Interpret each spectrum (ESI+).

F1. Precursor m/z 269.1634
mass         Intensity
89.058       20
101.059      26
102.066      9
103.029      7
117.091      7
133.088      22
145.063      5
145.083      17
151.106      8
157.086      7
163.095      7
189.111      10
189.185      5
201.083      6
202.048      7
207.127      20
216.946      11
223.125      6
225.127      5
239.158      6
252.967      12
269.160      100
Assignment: By mass alone: 151.106 C5H15N2O3+. Retention 1.5 min.

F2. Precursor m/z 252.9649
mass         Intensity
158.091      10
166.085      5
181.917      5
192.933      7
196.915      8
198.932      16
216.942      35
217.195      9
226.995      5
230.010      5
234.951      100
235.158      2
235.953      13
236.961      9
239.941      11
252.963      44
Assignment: Likely inorganic or metal-containing ion. Retention 1.5 min.

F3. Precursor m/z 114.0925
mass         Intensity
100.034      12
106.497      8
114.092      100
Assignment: Best ion formula, uncertain: C6H12NO+. This scan alone may not settle the call. Retention 1.5 min.

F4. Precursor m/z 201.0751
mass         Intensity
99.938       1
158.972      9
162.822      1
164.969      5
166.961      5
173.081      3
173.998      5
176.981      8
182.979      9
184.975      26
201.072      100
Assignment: Likely inorganic or metal-containing ion. Retention 1.5 min.

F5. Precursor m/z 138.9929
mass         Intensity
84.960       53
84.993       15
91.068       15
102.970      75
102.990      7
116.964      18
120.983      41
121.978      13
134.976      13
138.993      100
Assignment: Likely calcium adduct ion: CaCH7O5+. This scan alone may not settle the call. Retention 1.6 min.

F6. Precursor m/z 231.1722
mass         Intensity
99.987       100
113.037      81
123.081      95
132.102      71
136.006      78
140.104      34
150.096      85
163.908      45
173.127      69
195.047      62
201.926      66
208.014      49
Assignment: Best ion formula, uncertain: C11H23N2O3+. This scan alone may not settle the call. Retention 1.7 min.

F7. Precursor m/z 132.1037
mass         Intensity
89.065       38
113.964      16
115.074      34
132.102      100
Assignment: Best ion formula, uncertain: C6H14NO2+. This scan alone may not settle the call. Retention 1.7 min.

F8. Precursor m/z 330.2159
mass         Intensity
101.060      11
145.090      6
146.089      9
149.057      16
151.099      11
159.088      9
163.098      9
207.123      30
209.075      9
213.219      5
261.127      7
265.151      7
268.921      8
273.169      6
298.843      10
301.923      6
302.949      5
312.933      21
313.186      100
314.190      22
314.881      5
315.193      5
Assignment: Unassigned. Retention 1.8 min.

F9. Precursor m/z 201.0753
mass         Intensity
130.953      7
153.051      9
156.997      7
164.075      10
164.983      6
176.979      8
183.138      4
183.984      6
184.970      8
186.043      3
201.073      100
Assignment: Likely inorganic or metal-containing ion. This scan alone may not settle the call. Retention 1.9 min.

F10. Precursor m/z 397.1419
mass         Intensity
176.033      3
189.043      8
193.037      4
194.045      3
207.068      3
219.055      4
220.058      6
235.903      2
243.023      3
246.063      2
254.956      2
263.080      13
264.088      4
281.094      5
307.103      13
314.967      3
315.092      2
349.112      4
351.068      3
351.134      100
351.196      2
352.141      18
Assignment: Mass differences fit CH2O2 to 351.134. Candidate ion formulas, none certain: C21H21N2O6+ (score 0.55, explains 80%). If right, neutral C21H20N2O6, [M+H]+. Assuming C21H21N2O6+: main product ions: 351.134 C20H19N2O4+, 281.094 C16H13N2O3+, 263.080 C16H11N2O2+, 220.058 C11H10NO4+. Retention 1.9 min.

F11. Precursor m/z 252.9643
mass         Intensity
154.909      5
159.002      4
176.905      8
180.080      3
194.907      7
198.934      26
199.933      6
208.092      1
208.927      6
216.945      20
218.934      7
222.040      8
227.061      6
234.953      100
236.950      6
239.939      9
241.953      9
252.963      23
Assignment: Likely inorganic or metal-containing ion. Retention 1.9 min.

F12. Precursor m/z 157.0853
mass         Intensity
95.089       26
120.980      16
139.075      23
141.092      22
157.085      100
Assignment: Best ion formula, uncertain: C8H13O3+. This scan alone may not settle the call. Retention 2.0 min.

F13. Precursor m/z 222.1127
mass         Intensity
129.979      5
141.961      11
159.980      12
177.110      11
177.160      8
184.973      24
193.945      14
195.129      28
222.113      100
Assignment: Best ion formula, uncertain: C10H17NNaO3+. Another ion of the same compound would help confirm this. Some main peaks are unassigned, so the spectrum may be mixed. Retention 2.0 min.

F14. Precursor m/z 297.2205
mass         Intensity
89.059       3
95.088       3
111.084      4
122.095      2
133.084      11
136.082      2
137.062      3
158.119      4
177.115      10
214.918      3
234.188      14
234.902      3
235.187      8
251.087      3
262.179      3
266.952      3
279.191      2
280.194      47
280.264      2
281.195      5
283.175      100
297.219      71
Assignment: Best ion formula, uncertain: C16H29N2O3+. This scan alone may not settle the call. Retention 2.1 min.

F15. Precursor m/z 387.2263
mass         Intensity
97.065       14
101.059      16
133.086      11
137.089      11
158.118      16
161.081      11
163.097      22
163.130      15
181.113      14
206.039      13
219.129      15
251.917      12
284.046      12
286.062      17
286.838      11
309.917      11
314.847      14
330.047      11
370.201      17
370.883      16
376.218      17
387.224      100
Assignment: Mass differences fit NH3 to 370.201. Retention 2.1 min.

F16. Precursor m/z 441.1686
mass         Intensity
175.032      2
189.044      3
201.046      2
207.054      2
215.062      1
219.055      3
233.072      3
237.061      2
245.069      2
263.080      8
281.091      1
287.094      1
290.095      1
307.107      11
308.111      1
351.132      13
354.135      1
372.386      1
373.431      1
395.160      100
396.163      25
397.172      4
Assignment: Mass differences fit CH2O2 to 395.160. Candidate ion formulas, none certain: C20H29N2O7S+ (score 0.25, explains 98%). Retention 2.2 min.

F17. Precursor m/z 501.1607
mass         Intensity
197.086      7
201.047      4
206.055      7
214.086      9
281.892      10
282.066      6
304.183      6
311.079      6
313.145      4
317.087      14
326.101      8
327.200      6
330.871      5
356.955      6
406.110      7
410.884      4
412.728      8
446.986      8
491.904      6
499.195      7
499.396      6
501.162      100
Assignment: The ion is C20H30NaO13+. Another ion of the same compound would help confirm this. Retention 2.3 min.

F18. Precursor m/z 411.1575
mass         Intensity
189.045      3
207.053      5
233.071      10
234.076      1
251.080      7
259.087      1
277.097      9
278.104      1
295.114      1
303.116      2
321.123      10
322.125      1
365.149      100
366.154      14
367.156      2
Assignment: Mass differences fit CH2O2 to 365.149. Candidate ion formulas, none certain: C22H23N2O6+ (score 0.62, explains 97%). If right, neutral C22H22N2O6, [M+H]+. Assuming C22H23N2O6+: fragments: 365.149 C21H21N2O4+, 321.123 C19H17N2O3+, 277.097 C17H13N2O2+, 251.080 C15H11N2O2+, 233.071 C15H9N2O+. Retention 2.3 min.

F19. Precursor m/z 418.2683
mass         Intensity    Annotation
89.061       3
101.062      3
133.086      12           C6H13O3+
145.090      4
177.113      4
189.112      4
195.123      4
313.188      1
401.239      100          C17H37O10+
402.241      18
403.249      3
418.266      12           precursor
Assignment: C17H40NO10+; most likely C17H36O10 as [M+NH4]+. No structure assigned. Retention 2.4 min.
Chance of each structure for C17H36O10 [M+NH4]+: OCCOCCOCCOCCOCC(O)COCCOCCOCCO (in silico) 6%; OCCOCCOCCOCCOCCOCC(O)COCCOCCO (in silico) 5%; none of these 89%

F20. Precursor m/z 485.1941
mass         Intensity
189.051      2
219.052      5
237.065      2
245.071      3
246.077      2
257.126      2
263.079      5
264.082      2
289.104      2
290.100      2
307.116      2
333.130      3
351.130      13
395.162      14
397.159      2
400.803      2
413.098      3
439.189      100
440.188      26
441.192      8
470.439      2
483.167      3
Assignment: Mass differences fit CH2O2 to 439.189. Candidate ion formulas, none certain: C25H29N2O8+ (score 0.27, explains 94%); C22H33N2O8S+ (score 0.11, explains 94%). Retention 2.4 min.

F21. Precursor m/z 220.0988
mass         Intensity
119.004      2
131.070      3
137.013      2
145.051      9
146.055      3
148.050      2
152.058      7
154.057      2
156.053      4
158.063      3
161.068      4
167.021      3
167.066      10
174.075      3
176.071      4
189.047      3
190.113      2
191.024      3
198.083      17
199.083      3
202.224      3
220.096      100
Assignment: Best ion formula, uncertain: C12H14NO3+. This scan alone may not settle the call. Retention 2.4 min.

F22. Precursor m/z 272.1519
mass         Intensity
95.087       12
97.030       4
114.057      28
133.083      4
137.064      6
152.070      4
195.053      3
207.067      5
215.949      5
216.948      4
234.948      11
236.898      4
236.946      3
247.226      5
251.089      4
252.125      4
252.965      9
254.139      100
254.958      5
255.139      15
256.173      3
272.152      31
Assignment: Mass differences fit H2O to 254.139. By mass alone: 95.087 C7H11+. Candidate ion formulas, none certain: C13H22NO5+ (score 0.27, explains 30%). Retention 2.5 min.

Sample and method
Organism or sample type: Homo sapiens
Mass spectrometer: maXis
Preparation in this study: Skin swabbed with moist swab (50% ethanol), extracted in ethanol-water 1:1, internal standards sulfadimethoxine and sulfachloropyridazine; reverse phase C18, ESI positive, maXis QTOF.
Material: facial skin swab
Method: C18 reverse phase, ESI positive, maXis
Clinical group: healthy
Extract: ethanol-water 1:1
Title: Shiseido skin samples
